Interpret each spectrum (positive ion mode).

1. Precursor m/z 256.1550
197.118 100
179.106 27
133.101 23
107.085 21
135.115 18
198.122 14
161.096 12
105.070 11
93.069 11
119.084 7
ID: C13H22NO4+; most likely C13H18O4 as [M+NH4]+. No structure assigned. Eluted at 6.4 min.
Fragment ions: 197.118 C11H17O3+ loss of C2H5NO | 179.106 C11H15O2+ loss of C2H7NO2 | 161.096 C11H13O+ loss of C2H9NO3 | 133.101 C10H13+ loss of C3H9NO4 | 107.085 C8H11+ loss of C5H11NO4 | 105.070 C8H9+ loss of C5H13NO4 | 93.069 C7H9+ loss of C6H13NO4

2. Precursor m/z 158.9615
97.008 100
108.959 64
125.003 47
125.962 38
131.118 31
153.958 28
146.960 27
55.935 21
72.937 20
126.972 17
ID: Reads as inorganic or metal-containing ion. Eluted at 6.4 min.

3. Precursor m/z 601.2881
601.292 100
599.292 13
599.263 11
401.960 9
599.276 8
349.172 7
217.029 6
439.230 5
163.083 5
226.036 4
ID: No annotation. Eluted at 6.5 min.

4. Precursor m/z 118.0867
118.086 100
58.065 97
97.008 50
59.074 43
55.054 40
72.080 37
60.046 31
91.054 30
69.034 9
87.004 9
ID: Composition C5H12NO2+; not identified further. Eluted at 6.5 min.

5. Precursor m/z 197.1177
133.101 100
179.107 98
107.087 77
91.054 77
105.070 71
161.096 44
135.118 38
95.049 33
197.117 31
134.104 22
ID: [M+H]+ of C11H16O3, probably Loliolide, CC1(C)CC(O)CC2(C)OC(=O)C=C12. Eluted at 6.5 min.
Fragment ions: 197.117 precursor | 179.107 C11H15O2+ loss of H2O | 161.096 C11H13O+ loss of 2 H2O | 133.101 C10H13+ loss of CH2O2 + H2O | 105.070 C8H9+ loss of C3H8O3 | 95.049 C6H7O+ loss of C5H10O2 | 91.054 C7H7+ loss of C4H10O3
Chance of each structure for C11H16O3 [M+H]+: Loliolide, CC1(C)CC(O)CC2(C)OC(=O)C=C12, p=85% | none of these, p=15%

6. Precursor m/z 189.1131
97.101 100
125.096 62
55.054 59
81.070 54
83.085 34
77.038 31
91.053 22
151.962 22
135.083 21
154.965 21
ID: Ion formula probably C9H17O4+. This scan alone may not settle the call. Eluted at 6.5 min.

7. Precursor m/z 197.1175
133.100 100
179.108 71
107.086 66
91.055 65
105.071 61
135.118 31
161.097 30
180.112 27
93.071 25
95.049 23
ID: [M+H]+ of C11H16O3, probably Loliolide, CC1(C)CC(O)CC2(C)OC(=O)C=C12. Eluted at 6.6 min.
Fragment ions: 179.108 C11H15O2+ loss of H2O | 161.097 C11H13O+ loss of 2 H2O | 135.118 C10H15+ loss of CH2O3 | 133.100 C10H13+ loss of CH2O2 + H2O | 107.086 C8H11+ loss of C3H6O3 | 105.071 C8H9+ loss of C3H8O3 | 95.049 C6H7O+ loss of C5H10O2 | 91.055 C7H7+ loss of C4H10O3
Chance of each structure for C11H16O3 [M+H]+: Loliolide, CC1(C)CC(O)CC2(C)OC(=O)C=C12, p=86% | none of these, p=14%

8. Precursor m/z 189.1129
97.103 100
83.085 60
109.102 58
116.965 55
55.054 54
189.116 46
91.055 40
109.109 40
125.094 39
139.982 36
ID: Ion formula probably C9H17O4+. Some main peaks are unassigned, so the spectrum may be mixed. Eluted at 6.6 min.

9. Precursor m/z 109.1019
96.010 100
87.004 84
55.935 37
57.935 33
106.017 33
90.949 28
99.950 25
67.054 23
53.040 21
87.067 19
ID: Neutral losses: C4H8 to 53.040. By mass alone: 67.054 C5H7+. Eluted at 6.6 min.

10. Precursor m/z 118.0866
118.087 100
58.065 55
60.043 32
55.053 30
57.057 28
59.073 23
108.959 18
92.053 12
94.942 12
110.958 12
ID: Ion formula probably C5H12NO2+. Eluted at 6.6 min.

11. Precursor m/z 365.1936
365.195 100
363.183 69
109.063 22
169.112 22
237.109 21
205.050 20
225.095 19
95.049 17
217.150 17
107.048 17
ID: Ion formula probably C18H30NaO6+. Some main peaks are unassigned, so the spectrum may be mixed. Eluted at 6.7 min.

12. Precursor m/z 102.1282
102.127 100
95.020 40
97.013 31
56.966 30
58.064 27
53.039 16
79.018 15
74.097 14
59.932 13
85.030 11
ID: Ion formula probably C6H16N+. This scan alone may not settle the call. Eluted at 6.7 min.

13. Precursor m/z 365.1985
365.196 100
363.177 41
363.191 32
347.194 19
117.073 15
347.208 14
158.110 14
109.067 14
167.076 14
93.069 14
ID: Not annotated. Eluted at 6.7 min.

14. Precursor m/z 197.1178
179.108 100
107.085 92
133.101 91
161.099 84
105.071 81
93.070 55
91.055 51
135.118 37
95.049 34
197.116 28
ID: [M+H]+ of C11H16O3, probably Loliolide, CC1(C)CC(O)CC2(C)OC(=O)C=C12. This scan alone may not settle the call. Eluted at 6.7 min.
Fragment ions: 197.116 precursor | 179.108 C11H15O2+ loss of H2O | 135.118 C10H15+ loss of CH2O3 | 133.101 C10H13+ loss of CH2O2 + H2O | 105.071 C8H9+ loss of C3H8O3 | 95.049 C6H7O+ loss of C5H10O2 | 93.070 C7H9+ loss of C4H8O3 | 91.055 C7H7+ loss of C4H10O3
Chance of each structure for C11H16O3 [M+H]+: Loliolide, CC1(C)CC(O)CC2(C)OC(=O)C=C12, p=82% | none of these, p=18%

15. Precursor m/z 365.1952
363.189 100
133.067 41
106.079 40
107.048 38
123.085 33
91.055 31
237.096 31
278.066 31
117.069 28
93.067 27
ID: By mass alone: 91.055 C7H7+. Eluted at 6.7 min.

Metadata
Sample origin: Dictyotales
Mass spectrometer: UHPLC-ESI-MS qTof
Preparation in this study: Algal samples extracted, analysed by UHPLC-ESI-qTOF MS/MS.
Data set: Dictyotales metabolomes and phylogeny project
